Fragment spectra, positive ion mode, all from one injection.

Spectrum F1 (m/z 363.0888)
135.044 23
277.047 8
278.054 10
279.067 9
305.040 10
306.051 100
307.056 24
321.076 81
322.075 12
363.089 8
Ion formula probably C21H15O6+. (p = 0.85). It comes off at 4.0 min.
Annotated peaks: 135.044 C8H7O2+; 277.047 C17H9O4+ (C4H6O2 lost); 279.067 C17H11O4+ (C4H4O2 lost); 321.076 C19H13O5+ (C2H2O lost); 363.089 C21H15O6+ (precursor)
Structure candidates, most likely first: Daunomycinone, COc1cccc2c1C(=O)c1c(O)c3c(c(O)c1C2=O)CC(O)(C(C)=O)CC3O as [M+H-2H2O]+: 0.30; 8-acetyl-6,11-dihydroxy-1-methoxytetracene-5,12-dione, COc1cccc2c1C(=O)c1c(c(O)c3cc(C(C)=O)ccc3c1O)C2=O as [M+H]+: 0.05; none of these: 0.65

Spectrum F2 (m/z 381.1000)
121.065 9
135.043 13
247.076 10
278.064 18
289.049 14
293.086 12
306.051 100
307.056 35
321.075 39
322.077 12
Ion C21H17O7+, likely [M+H]+ of C21H16O7; structure open. (p = 0.79). It comes off at 4.0 min.
Annotated peaks: 121.065 C8H9O+; 135.043 C8H7O2+; 247.076 C17H11O2+; 321.075 C19H13O5+ (C2H4O2 lost)
Structure candidates, most likely first: COc1cccc2c1C(=O)c1c(O)c3c(c(O)c1C2=O)CC(O)(C(O)CO)CC3O as [M+H-2H2O]+: 0.14; Daunomycinone, COc1cccc2c1C(=O)c1c(O)c3c(c(O)c1C2=O)CC(O)(C(C)=O)CC3O as [M+H-H2O]+: 0.08; none of these: 0.78

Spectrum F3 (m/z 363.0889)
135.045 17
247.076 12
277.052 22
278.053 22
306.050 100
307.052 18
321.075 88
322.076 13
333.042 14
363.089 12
Ion formula probably C21H15O6+. (p = 0.83). It comes off at 4.0 min.
Annotated peaks: 135.045 C8H7O2+; 247.076 C17H11O2+; 321.075 C19H13O5+ (C2H2O lost); 363.089 C21H15O6+ (precursor)
Structure candidates, most likely first: Daunomycinone, COc1cccc2c1C(=O)c1c(O)c3c(c(O)c1C2=O)CC(O)(C(C)=O)CC3O as [M+H-2H2O]+: 0.20; 8-acetyl-6,11-dihydroxy-1-methoxytetracene-5,12-dione, COc1cccc2c1C(=O)c1c(c(O)c3cc(C(C)=O)ccc3c1O)C2=O as [M+H]+: 0.04; none of these: 0.76

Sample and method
MS platform: maXis
Sample metadata: run type: standard; dose: 10 µM; extract: methanol
Project: NIH Pharmacologically Active Library
